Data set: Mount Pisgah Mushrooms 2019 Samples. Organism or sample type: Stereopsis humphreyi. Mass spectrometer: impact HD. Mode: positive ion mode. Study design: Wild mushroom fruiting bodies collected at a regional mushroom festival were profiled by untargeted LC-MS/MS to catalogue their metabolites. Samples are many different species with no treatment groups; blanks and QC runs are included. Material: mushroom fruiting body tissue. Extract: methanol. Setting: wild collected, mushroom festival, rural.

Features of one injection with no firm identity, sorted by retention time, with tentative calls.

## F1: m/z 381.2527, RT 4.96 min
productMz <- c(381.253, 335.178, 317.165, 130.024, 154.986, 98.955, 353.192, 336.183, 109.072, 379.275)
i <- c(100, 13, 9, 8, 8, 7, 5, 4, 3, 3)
No formula scored well. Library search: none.

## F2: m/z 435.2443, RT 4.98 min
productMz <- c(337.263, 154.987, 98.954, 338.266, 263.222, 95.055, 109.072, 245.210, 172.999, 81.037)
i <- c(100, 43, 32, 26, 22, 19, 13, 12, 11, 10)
No formula scored well. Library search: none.

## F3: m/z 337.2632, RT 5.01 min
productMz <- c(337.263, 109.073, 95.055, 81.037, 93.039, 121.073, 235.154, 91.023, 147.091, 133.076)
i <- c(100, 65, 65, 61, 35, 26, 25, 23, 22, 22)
Low-mass fragments fit 147.091 C9H11N2+, 133.076 C8H9N2+. No formula scored well. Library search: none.

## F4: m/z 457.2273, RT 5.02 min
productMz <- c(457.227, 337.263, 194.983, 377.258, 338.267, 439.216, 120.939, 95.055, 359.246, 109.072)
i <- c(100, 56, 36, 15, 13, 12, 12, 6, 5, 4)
Mass differences fit H2O to 439.216. No formula scored well. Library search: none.

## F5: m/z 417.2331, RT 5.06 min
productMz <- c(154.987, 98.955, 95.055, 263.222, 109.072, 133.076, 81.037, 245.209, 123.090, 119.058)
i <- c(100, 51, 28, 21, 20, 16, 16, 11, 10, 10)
Low-mass fragments fit 133.076 C8H9N2+. No formula scored well. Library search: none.

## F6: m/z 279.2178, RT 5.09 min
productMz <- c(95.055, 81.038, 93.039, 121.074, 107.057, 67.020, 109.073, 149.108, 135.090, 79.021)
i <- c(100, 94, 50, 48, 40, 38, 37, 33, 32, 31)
Low-mass fragments fit 149.108 C9H13N2+. No formula scored well. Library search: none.

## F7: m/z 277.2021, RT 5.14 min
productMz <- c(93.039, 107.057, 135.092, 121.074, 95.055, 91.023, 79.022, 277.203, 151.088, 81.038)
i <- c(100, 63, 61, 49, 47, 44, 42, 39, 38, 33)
Low-mass fragments fit 135.092 C8H11N2+. No formula scored well. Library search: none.

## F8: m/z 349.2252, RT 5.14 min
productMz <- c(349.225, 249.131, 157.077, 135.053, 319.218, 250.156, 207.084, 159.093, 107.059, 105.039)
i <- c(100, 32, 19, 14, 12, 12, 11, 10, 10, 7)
No formula scored well. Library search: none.

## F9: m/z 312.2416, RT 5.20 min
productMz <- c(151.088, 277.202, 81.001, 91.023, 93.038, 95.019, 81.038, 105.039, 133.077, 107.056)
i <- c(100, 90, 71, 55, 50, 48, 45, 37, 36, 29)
No formula scored well. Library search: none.

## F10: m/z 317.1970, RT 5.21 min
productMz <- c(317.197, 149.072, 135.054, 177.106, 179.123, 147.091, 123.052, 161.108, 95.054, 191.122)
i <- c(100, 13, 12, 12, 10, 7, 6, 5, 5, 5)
Low-mass fragments fit 147.091 C9H11N2+. No formula scored well. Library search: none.

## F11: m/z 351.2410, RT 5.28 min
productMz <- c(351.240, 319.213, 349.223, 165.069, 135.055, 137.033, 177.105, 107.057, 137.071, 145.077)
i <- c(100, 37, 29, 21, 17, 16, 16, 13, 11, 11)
Tentative composition C21H32N2NaO+. Another ion of the same compound would help confirm this.

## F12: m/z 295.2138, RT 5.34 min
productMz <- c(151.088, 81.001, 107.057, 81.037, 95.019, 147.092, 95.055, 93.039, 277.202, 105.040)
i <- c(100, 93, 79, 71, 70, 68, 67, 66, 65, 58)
Mass differences fit H2O to 277.202. No formula scored well. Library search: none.

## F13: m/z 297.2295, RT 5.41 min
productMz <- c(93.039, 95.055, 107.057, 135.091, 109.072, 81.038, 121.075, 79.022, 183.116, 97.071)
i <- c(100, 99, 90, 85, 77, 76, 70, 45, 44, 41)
No formula scored well. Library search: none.

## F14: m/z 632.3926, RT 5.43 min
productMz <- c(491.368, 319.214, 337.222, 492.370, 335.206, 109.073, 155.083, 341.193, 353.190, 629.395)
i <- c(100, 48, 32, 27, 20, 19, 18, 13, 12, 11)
No formula scored well. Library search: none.

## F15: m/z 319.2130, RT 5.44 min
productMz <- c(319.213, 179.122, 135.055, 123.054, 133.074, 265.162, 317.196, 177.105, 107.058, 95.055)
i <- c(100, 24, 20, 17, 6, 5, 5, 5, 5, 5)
No formula scored well. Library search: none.
